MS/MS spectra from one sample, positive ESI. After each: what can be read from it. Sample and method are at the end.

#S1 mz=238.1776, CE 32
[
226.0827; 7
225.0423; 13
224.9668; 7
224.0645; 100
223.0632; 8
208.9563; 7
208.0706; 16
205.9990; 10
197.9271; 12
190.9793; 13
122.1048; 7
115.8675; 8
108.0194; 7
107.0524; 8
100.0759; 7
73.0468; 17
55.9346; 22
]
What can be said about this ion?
Best ion formula, uncertain: C12H25NNaO2+. Another ion of the same compound would help confirm this. The spectrum may be mixed. RT = 11.2 min

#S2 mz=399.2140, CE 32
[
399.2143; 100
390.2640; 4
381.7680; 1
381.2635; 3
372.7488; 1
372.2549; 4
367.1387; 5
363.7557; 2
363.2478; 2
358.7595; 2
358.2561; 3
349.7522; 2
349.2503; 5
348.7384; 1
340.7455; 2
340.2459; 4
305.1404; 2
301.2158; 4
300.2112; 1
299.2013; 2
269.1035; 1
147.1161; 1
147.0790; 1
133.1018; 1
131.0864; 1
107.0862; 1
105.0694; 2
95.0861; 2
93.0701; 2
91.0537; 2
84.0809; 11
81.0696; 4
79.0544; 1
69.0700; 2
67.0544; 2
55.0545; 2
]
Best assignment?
Fragments with one fitting formula: 133.1018 C10H13+, 105.0694 C8H9+, 95.0861 C7H11+, 93.0701 C7H9+, 91.0537 C7H7+, 84.0809 C5H10N+, 81.0696 C6H9+, 79.0544 C6H7+, 69.0700 C5H9+, 67.0544 C5H7+, 55.0545 C4H7+. No confident formula. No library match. The spectrum may be mixed. RT = 11.2 min

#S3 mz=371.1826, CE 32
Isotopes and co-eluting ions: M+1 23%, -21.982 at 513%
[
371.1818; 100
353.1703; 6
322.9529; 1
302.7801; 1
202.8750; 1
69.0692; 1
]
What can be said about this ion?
The ion is C20H28NaO5+. A better scan would help confirm this. RT = 11.2 min

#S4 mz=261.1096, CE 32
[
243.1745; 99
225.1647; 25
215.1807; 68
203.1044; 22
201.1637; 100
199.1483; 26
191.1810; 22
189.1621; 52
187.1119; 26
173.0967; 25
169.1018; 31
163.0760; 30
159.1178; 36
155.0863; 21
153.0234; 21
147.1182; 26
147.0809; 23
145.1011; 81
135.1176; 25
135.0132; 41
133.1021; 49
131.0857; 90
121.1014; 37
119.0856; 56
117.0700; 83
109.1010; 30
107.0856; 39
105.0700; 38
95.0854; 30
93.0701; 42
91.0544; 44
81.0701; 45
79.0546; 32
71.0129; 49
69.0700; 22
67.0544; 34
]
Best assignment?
Best ion formula, uncertain: C13H18NaO4+. This spectrum alone may not be enough to confirm it. The spectrum may be mixed. RT = 11.2 min.
Peaks:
- 203.1044 = C11H16NaO2+ (loss of C2H2O2)
- 187.1119 = C13H15O+ (loss of H3NaO3)
- 173.0967 = C12H13O+ (loss of CH5NaO3)
- 169.1018 = C13H13+ (loss of H5NaO4)
- 163.0760 = C10H11O2+ (loss of C3H7NaO2)
- 159.1178 = C12H15+
- 155.0863 = C12H11+
- 147.0809 = C10H11O+
- 145.1011 = C11H13+
- 135.1176 = C10H15+
- 133.1021 = C10H13+
- 131.0857 = C10H11+
- 121.1014 = C9H13+
- 119.0856 = C9H11+
- 117.0700 = C9H9+
- 109.1010 = C8H13+
- 107.0856 = C8H11+
- 105.0700 = C8H9+
- 95.0854 = C7H11+
- 93.0701 = C7H9+
- 91.0544 = C7H7+
- 81.0701 = C6H9+
- 79.0546 = C6H7+
- 71.0129 = C3H3O2+
- 69.0700 = C5H9+
- 67.0544 = C5H7+

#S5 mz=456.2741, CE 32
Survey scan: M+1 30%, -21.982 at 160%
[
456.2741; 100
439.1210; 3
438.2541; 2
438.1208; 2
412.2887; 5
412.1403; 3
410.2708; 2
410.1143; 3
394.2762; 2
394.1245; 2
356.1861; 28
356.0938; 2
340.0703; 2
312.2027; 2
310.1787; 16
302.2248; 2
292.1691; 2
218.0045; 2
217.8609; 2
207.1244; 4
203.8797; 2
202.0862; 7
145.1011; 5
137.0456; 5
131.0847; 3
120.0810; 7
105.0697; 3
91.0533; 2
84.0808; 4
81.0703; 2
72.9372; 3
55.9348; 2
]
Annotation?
Best ion formula, uncertain: C25H39NNaO5+. Another ion of the same compound would help confirm this. RT = 11.2 min.
Peaks:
- 456.2741 = precursor
- 310.1787 = C18H25NNaO2+
- 202.0862 = C12H12NO2+
- 145.1011 = C11H13+
- 131.0847 = C10H11+
- 120.0810 = C8H10N+
- 105.0697 = C8H9+
- 91.0533 = C7H7+
- 84.0808 = C5H10N+
- 81.0703 = C6H9+

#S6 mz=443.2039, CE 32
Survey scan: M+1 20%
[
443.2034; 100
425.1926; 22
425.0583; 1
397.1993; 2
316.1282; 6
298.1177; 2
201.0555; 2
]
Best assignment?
Best ion formula, uncertain: C23H32NaO7+. RT = 11.2 min.
Peaks:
- 443.2034 = precursor
- 425.1926 = C23H30NaO6+ (loss of H2O)
- 397.1993 = C22H30NaO5+ (loss of CH2O2)
- 316.1282 = C16H21NaO5+•
- 201.0555 = C12H9O3+
Candidates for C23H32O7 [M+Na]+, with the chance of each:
- O=C(O)C1(CCCCCc2cc(O)c(CCCCC3(C(=O)O)CC3)c(O)c2O)CC1 (10%)
- O=C(O)C1(CCCCCc2c(O)cc(CCCCC3(C(=O)O)CC3)c(O)c2O)CC1 (10%)
- O=C(O)C1(CCCCCc2c(O)c(O)cc(CCCCC3(C(=O)O)CC3)c2O)CC1 (9%)
- O=C(O)C1(CCCCCc2c(O)c(O)cc(O)c2CCCCC2(C(=O)O)CC2)CC1 (9%)
- O=C(O)C1(CCCCCc2c(CCCCC3(C(=O)O)CC3)cc(O)c(O)c2O)CC1 (8%)
- not listed (54%)

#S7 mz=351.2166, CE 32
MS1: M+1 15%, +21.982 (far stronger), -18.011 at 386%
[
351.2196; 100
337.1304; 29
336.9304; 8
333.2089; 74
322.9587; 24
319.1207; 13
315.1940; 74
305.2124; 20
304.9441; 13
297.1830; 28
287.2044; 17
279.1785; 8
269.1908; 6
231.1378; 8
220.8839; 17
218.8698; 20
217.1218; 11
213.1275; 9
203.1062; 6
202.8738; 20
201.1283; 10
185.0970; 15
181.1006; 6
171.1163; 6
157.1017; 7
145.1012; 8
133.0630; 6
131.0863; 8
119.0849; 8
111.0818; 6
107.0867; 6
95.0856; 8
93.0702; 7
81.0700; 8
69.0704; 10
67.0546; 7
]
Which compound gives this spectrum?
Precursor loses CH2O2 to 305.2124. Fragments with one fitting formula: 171.1163 C13H15+, 157.1017 C12H13+, 145.1012 C11H13+, 95.0856 C7H11+, 93.0702 C7H9+, 81.0700 C6H9+, 69.0704 C5H9+, 67.0546 C5H7+. No confident formula. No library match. RT = 11.2 min

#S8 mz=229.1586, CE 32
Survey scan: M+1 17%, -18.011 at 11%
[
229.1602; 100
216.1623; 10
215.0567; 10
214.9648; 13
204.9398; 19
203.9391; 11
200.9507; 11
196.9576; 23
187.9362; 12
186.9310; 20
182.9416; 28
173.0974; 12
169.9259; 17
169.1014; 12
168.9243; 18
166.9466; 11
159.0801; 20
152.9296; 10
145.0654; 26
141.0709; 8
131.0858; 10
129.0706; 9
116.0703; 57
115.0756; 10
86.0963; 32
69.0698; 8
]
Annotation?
Fragments with one fitting formula: 169.1014 C13H13+, 131.0858 C10H11+, 69.0698 C5H9+. No confident formula. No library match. RT = 11.2 min

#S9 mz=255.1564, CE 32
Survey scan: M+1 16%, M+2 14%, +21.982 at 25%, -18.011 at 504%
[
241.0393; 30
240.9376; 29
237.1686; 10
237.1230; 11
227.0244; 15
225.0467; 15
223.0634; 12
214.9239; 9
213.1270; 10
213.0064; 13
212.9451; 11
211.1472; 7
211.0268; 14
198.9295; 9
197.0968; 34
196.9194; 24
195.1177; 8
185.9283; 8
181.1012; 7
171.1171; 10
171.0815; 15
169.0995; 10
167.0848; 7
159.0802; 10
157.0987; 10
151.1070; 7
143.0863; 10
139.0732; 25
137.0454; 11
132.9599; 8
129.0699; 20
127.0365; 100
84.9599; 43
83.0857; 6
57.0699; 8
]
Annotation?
Best ion formula, uncertain: C12H24NaO4+. RT = 11.2 min

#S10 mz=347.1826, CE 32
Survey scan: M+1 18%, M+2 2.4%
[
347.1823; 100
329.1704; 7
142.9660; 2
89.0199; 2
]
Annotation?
Best ion formula, uncertain: C18H28NaO5+. A better scan would help confirm this. RT = 11.2 min

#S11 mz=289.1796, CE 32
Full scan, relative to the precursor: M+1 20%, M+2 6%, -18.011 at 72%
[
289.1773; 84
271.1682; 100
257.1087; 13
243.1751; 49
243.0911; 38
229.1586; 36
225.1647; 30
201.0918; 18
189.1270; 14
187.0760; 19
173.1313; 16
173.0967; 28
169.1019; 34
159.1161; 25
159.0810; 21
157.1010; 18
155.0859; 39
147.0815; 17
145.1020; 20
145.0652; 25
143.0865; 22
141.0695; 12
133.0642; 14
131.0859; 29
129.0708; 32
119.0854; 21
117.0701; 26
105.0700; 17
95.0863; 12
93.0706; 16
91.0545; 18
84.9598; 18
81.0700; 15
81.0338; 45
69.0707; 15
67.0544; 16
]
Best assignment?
Precursor loses H2O to 271.1682, CH2O2 to 243.1751, C2H4O2 to 229.1586, CH2O2 + H2O to 225.1647. Fragments with one fitting formula: 169.1019 C13H13+, 157.1010 C12H13+, 155.0859 C12H11+, 141.0695 C11H9+, 131.0859 C10H11+, 119.0854 C9H11+, 117.0701 C9H9+, 105.0700 C8H9+, 91.0545 C7H7+, 81.0700 C6H9+, 81.0338 C5H5O+, 67.0544 C5H7+. No confident formula. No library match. RT = 11.2 min

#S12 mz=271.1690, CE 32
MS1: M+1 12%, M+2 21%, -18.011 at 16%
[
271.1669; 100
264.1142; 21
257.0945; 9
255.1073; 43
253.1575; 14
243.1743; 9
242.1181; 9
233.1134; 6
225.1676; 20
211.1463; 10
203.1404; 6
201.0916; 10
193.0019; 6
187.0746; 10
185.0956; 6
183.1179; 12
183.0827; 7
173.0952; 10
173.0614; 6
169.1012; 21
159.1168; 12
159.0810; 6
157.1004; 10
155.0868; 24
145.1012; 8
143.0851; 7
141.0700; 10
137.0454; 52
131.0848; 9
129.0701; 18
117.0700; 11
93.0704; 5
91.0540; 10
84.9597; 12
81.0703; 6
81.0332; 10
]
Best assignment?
Precursor loses H2O to 253.1575, CO to 243.1743. Fragments with one fitting formula: 169.1012 C13H13+, 159.1168 C12H15+, 145.1012 C11H13+, 143.0851 C11H11+, 141.0700 C11H9+, 129.0701 C10H9+, 117.0700 C9H9+, 93.0704 C7H9+, 91.0540 C7H7+, 81.0703 C6H9+, 81.0332 C5H5O+. No confident formula. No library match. RT = 11.2 min

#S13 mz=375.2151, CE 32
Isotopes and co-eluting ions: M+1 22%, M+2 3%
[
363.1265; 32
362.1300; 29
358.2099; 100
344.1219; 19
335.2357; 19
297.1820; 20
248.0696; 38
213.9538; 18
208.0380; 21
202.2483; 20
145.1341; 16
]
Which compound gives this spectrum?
The ion is C20H32NaO5+. A better scan would help confirm this. Some main peaks are unassigned, so the spectrum may be mixed. RT = 11.2 min

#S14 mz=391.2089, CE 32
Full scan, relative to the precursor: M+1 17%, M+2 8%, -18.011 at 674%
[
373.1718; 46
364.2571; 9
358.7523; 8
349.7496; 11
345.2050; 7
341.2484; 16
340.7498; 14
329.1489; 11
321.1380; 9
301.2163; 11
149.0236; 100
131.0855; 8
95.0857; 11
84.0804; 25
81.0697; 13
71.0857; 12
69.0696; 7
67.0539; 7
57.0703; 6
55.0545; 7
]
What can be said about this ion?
Fragments with one fitting formula: 131.0855 C10H11+, 95.0857 C7H11+, 84.0804 C5H10N+, 81.0697 C6H9+, 71.0857 C5H11+, 69.0696 C5H9+, 67.0539 C5H7+, 57.0703 C4H9+, 55.0545 C4H7+. No confident formula. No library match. RT = 11.2 min

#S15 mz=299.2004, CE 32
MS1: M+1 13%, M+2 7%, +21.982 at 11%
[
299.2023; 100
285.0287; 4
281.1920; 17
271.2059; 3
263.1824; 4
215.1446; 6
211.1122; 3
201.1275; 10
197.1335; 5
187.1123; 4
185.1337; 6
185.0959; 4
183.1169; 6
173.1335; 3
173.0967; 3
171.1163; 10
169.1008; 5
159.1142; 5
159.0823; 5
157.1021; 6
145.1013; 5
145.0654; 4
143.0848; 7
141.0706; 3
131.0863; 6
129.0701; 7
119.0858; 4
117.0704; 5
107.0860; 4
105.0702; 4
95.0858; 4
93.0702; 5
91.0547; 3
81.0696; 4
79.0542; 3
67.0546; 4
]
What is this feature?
The ion is C20H27O2+. RT = 11.2 min.
Peaks:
- 299.2023 = precursor
- 271.2059 = C19H27O+ (loss of CO)
- 211.1122 = C15H15O+ (loss of C5H12O)
- 201.1275 = C14H17O+ (loss of C6H10O)
- 197.1335 = C15H17+
- 187.1123 = C13H15O+
- 185.0959 = C13H13O+
- 183.1169 = C14H15+
- 173.1335 = C13H17+
- 173.0967 = C12H13O+
- 171.1163 = C13H15+
- 169.1008 = C13H13+
- 157.1021 = C12H13+
- 145.1013 = C11H13+
- 145.0654 = C10H9O+
- 143.0848 = C11H11+
- 141.0706 = C11H9+
- 131.0863 = C10H11+
- 129.0701 = C10H9+
- 119.0858 = C9H11+
- 117.0704 = C9H9+
- 107.0860 = C8H11+
- 105.0702 = C8H9+
- 95.0858 = C7H11+
- 93.0702 = C7H9+
- 91.0547 = C7H7+
- 81.0696 = C6H9+
- 79.0542 = C6H7+
- 67.0546 = C5H7+
Candidates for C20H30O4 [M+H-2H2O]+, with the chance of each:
- Prostaglandin J2, CCCCCC(O)C=CC1C(=O)C=CC1CC=CCCCC(=O)O (12%)
- not listed (88%)

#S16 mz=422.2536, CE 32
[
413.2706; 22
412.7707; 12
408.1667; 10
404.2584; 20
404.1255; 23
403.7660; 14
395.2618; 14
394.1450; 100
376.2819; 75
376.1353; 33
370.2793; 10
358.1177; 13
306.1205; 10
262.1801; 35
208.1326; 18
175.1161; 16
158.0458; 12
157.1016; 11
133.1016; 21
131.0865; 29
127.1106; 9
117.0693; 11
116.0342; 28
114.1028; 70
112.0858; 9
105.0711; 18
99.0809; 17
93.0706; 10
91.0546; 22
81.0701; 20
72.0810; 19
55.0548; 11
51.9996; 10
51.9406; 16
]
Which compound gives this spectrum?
Best ion formula, uncertain: C23H36NO6+. A better scan would help confirm this. The spectrum may be mixed. RT = 11.2 min

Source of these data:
Source: Homo sapiens
Instrument: Thermo Q Exactive HF-X Orbitrap
Sample metadata: material: seminal plasma; birth outcome: Live birth; clinical group: normal semen quality; seminal quality: NSQ; chromatography: Reversed phase; Acquity UPLC HSS T3 C18 (100 x 2.1mm, 1.8um)
Data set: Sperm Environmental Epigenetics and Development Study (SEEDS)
